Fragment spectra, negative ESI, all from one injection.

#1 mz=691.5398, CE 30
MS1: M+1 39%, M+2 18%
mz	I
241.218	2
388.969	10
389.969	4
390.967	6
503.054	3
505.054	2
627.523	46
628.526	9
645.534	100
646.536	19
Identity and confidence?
Likely inorganic or metal-containing ion. Confidence 0.80. RT = 7.4 min

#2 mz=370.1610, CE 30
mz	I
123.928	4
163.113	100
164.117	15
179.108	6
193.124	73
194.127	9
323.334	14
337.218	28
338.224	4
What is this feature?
Tentative formulas, best first: C20H24N3O2S- (51% of fragment height). RT = 7.1 min

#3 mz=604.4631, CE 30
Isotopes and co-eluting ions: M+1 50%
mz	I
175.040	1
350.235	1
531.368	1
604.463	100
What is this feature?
Best ion formula, uncertain: C33H66NO6S-. This scan alone may not settle the call. RT = 7.1 min

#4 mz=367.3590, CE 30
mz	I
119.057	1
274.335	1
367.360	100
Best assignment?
Best ion formula, uncertain: C24H47O2-. This scan alone may not settle the call. The spectrum may be mixed. RT = 7.4 min

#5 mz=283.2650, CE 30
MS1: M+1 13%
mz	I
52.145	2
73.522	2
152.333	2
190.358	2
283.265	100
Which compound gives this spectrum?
The ion is C18H35O2-. This scan alone may not settle the call. RT = 7.4 min

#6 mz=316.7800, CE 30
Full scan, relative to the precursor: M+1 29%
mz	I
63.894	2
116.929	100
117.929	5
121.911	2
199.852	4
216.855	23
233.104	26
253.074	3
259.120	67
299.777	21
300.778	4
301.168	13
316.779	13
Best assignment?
Likely inorganic or metal-containing ion. Confidence 0.80. RT = 7.3 min

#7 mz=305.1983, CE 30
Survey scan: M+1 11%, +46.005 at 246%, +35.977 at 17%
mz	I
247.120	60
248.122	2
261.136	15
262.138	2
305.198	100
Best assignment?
Likely formula C15H30O6 ([M-H]-, ion C15H29O6-). Another ion of the same compound would help confirm this. Confidence 0.71. RT = 7.3 min.
Peak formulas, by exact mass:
  m/z 305.198 C15H29O6- precursor
  m/z 261.136 C12H21O6- (loss of C3H8)
  m/z 247.120 C11H19O6- (loss of C4H10)

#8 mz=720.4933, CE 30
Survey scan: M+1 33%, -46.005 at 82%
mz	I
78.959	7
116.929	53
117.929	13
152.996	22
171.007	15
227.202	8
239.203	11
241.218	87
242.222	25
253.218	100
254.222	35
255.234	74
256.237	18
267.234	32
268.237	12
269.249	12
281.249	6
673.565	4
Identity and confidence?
The ion is C38H72O10P-. Likely class: Glycerophospholipids. The selected precursor is its M+1 isotope peak. Confidence 0.98. RT = 7.1 min

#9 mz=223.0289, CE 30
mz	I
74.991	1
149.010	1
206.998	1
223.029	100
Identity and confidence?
Best ion formula, uncertain: C7H11O6S-. This scan alone may not settle the call. Confidence 0.84. RT = 7.3 min.
Peak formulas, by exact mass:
  m/z 223.029 C7H11O6S- precursor
  m/z 206.998 C6H7O6S- (loss of CH4)
  m/z 149.010 C4H5O6- (loss of C3H6S)
  m/z 74.991 C2H3OS-

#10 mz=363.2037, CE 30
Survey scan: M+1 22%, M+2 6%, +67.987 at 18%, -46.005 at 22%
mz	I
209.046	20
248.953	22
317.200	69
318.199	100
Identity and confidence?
The ion is C17H31O8-. This scan alone may not settle the call. Much of the strong signal is not assigned to this ion. RT = 7.3 min

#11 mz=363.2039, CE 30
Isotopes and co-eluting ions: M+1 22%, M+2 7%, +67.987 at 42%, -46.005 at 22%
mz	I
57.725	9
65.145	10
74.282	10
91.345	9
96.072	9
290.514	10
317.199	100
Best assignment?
Best ion formula, uncertain: C17H31O8-. This scan alone may not settle the call. Confidence 0.90. RT = 7.3 min.
Peak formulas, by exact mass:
  m/z 317.199 C16H29O6- (loss of CH2O2)

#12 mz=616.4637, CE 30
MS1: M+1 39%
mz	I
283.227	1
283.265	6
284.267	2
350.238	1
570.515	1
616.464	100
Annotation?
Likely formula C34H67NO6S ([M-H]-, ion C34H66NO6S-). Likely class: Fatty Acyls. This scan alone may not settle the call. Confidence 0.76. RT = 7.2 min.
Candidates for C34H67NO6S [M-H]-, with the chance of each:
  Flavocristamide A, CC(C)CCCCCCCCCC=CC(O)C(CS(=O)(=O)O)NC(=O)CC(O)CCCCCCCCCCCC(C)C: 0.35
  CCCCCCCCCCCCC=CC(O)C(CS(=O)(=O)O)NC(=O)C(O)CCCCCCCCCCCCCCC: 0.05
  not listed: 0.60
Peak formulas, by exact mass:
  m/z 616.464 C34H66NO6S- precursor
  m/z 350.238 C17H36NO4S-
  m/z 283.265 C18H35O2-

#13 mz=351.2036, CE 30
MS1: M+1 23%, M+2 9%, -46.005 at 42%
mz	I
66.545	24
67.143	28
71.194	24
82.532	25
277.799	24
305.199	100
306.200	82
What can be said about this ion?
The ion is C16H31O8-. Much of the strong signal is not assigned to this ion. RT = 7.3 min

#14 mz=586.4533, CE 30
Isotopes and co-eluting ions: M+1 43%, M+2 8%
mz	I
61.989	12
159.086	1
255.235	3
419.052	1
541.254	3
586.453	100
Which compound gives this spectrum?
Best ion formula, uncertain: C33H64NO5S-. Likely class: Fatty Acyls. Confidence 0.86. RT = 7.1 min.
Peak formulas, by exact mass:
  m/z 586.453 C33H64NO5S- precursor
  m/z 255.235 C16H31O2-
  m/z 159.086 C8H15OS-

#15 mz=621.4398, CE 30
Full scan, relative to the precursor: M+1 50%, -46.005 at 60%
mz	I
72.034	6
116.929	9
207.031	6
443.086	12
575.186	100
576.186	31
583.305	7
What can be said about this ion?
Best ion formula, uncertain: C36H61O8-. Much of the strong signal is not assigned to this ion. RT = 7.4 min

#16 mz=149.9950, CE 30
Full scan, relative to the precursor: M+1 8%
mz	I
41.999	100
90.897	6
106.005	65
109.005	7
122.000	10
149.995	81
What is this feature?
Likely formula C5HN3O3 ([M-H]-, ion C5N3O3-). RT = 7.4 min

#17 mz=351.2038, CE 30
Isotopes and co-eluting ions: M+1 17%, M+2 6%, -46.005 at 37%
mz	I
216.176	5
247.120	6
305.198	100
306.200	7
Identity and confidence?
The ion is C16H31O8-. This scan alone may not settle the call. Confidence 0.95. RT = 7.3 min.
Peak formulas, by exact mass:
  m/z 305.198 C15H29O6- (loss of CH2O2)
  m/z 247.120 C11H19O6-

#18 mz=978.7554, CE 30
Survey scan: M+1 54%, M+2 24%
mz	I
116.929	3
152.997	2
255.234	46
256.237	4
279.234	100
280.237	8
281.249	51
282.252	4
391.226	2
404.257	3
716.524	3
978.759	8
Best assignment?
Likely formula C57H106NO9P ([M-H]-, ion C57H105NO9P-). Likely class: Glycerophospholipids. Confidence 0.99. RT = 7.2 min.
Candidates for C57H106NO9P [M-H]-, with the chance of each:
  CCCCCC=CCC=CCCCCCCCC(=O)OC(COC(=O)CCCCCCCCCCCCCCC)COP(=O)(O)OCCNC(=O)CCCCCCCCCC=CCCCCCC: 0.19
  not listed: 0.81
Peak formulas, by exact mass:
  m/z 978.759 C57H105NO9P- precursor
  m/z 281.249 C18H33O2-
  m/z 279.234 C18H31O2-
  m/z 255.234 C16H31O2-

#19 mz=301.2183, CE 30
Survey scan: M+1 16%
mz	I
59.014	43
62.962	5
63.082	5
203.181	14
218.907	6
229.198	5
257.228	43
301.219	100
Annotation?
Probably FA 20:5, C20H30O2, as [M-H]-. Confidence 0.90. RT = 7.1 min.
Peak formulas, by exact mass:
  m/z 301.219 C20H29O2- precursor
  m/z 257.228 C19H29- (loss of CO2)
  m/z 229.198 C17H25- (loss of C3H4O2)
  m/z 203.181 C15H23- (loss of C5H6O2)
  m/z 59.014 C2H3O2-

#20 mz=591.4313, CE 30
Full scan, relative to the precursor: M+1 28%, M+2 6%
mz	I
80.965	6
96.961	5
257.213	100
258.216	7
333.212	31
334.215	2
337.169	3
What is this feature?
Tentative formulas, best first: C32H63O7S- (80% of fragment height). RT = 7.1 min

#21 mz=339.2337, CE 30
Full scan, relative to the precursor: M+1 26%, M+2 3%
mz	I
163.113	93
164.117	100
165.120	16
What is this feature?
[M-H]- of C23H32O2, probably 2,2`-Methylenebis(6-tert-butyl-p-cresol), Cc1cc(Cc2cc(C)cc(C(C)(C)C)c2O)c(O)c(C(C)(C)C)c1. Much of the strong signal is not assigned to this ion. RT = 7.5 min

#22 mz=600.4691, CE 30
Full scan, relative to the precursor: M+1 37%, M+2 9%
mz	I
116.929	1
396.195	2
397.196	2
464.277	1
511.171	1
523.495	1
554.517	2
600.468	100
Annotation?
Best ion formula, uncertain: C34H66NO5S-. This scan alone may not settle the call. RT = 7.3 min

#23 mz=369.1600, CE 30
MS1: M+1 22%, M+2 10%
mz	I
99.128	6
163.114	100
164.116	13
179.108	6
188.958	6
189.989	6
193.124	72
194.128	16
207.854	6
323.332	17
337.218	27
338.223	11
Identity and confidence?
Tentative formulas, best first: C15H29O8S- (46% of fragment height). RT = 7.1 min

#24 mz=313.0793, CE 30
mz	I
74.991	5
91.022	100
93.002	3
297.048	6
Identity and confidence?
Tentative formulas, best first: C14H18ClN2O2S- (77% of fragment height); C11H21O6S2- (71% of fragment height). The first would be C14H19ClN2O2S as [M-H]-. Assuming C14H18ClN2O2S-: main product ions: 297.048 C13H14ClN2O2S-, 91.022 C3H7OS-, 74.991 C2H3OS-. RT = 7.3 min

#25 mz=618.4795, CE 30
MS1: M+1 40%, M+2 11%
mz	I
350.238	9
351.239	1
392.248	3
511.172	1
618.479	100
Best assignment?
Likely formula C34H69NO6S ([M-H]-, ion C34H68NO6S-). Likely class: Fatty Acyls. Confidence 0.78. RT = 7.1 min.
Candidates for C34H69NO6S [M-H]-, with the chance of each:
  Sulfobacin A, CC(C)CCCCCCCCCCCC(O)CC(=O)NC(CS(=O)(=O)O)C(O)CCCCCCCCCCCC(C)C: 0.49
  not listed: 0.51
Peak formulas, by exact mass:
  m/z 618.479 C34H68NO6S- precursor
  m/z 392.248 C19H38NO5S-
  m/z 350.238 C17H36NO4S-

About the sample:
MS platform: Thermo Orbitrap Exploris 120
Run details: strain: isolate BR2; method: negative ion mode; material: sterilized milk culture; treatment: thermophilic isolate inoculated, 55 C for 48 hours; group: thermophile; chromatography: Reversed phase; ACQUITY UPLC HSS T3 (150 x 2.1mm,1.8um)
Study: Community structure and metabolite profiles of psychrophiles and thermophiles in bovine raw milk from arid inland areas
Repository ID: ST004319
